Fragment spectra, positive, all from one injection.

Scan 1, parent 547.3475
125.0960/100(C8H13O+) 189.1120/85(C9H17O4+) 387.2374/68(C20H35O7+) 97.1011/67(C7H13+) 369.2267/31(C20H33O6+) 359.2425/28(C19H35O6+) 227.1276/28(C12H19O4+) 245.1381/26(C12H21O5+) 143.1066/25(C8H15O2+) 83.0855/23(C6H11+) 107.0855/23(C8H11+) 529.3394/20 217.1432/20(C11H21O4+) 55.0545/17(C4H7+) 547.3536/16(C28H51O10+ (precursor)) 511.3282/13 153.0909/11(C9H13O2+) 171.1015/11(C9H15O3+) 79.0542/11(C6H7+) 67.0543/11(C5H7+) 81.0699/10(C6H9+) 199.1326/9(C11H19O3+) 475.2870/8 388.2405/8 95.0855/6(C7H11+) 267.1954/6(C16H27O3+) 69.0699/5(C5H9+) 135.0803/5(C9H11O+)
Ion C28H51O10+, likely [M+H]+ of C28H50O10; structure open. (p = 0.84). Eluted at 334 s.

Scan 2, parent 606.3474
227.1274/100(C12H19O4+) 189.1119/56(C9H17O4+) 401.2163/51(C20H33O8+) 213.1118/50(C11H17O4+) 125.0959/48(C8H13O+) 383.2059/40(C20H31O7+) 415.2320/29(C21H35O8+) 97.1011/27(C7H13+) 175.0963/26(C8H15O4+) 83.0854/24(C6H11+) 553.3005/22(C29H45O10+ (loss of 2 H2O + NH3)) 397.2215/20(C21H33O7+) 571.3104/19(C29H47O11+ (loss of H2O + NH3)) 153.0908/15(C9H13O2+) 111.0803/14(C7H11O+) 157.0857/13(C8H13O3+) 171.1012/12(C9H15O3+) 245.1378/12(C12H21O5+) 139.0752/11(C8H11O2+) 535.2899/9(C29H43O9+ (loss of H9NO3)) 365.1954/8 107.0854/8(C8H11+) 55.0545/7(C4H7+) 228.1308/6 402.2197/6 231.1223/5(C11H19O5+) 135.0802/5(C9H11O+) 384.2093/5
Ion formula probably C29H52NO12+. Eluted at 334 s.

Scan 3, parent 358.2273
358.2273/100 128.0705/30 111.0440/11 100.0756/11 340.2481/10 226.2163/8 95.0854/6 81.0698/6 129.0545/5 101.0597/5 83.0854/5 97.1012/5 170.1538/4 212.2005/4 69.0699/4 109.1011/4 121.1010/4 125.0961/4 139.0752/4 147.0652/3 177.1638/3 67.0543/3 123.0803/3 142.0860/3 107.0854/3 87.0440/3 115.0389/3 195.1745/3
Low-mass fragments fit 170.1538 C10H20NO+, 147.0652 C6H11O4+, 142.0860 C7H12NO2+, 129.0545 C6H9O3+, 128.0705 C6H10NO2+, 125.0961 C8H13O+, 123.0803 C8H11O+, 121.1010 C9H13+, 115.0389 C5H7O3+, 111.0440 C6H7O2+, 109.1011 C8H13+, 107.0854 C8H11+, 101.0597 C5H9O2+, 100.0756 C5H10NO+, 97.1012 C7H13+, 95.0854 C7H11+, 87.0440 C4H7O2+, 83.0854 C6H11+, 81.0698 C6H9+, 69.0699 C5H9+, 67.0543 C5H7+. No confident formula. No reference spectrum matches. Eluted at 334 s.

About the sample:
Source given for the study: built environment
Instrument: Q Exactive
This injection: surface location: stair_handrail; material: metal surface swab; setting: office building; method: C18 positive ESI Q Exactive Plus; extract: 50% ethanol
Study: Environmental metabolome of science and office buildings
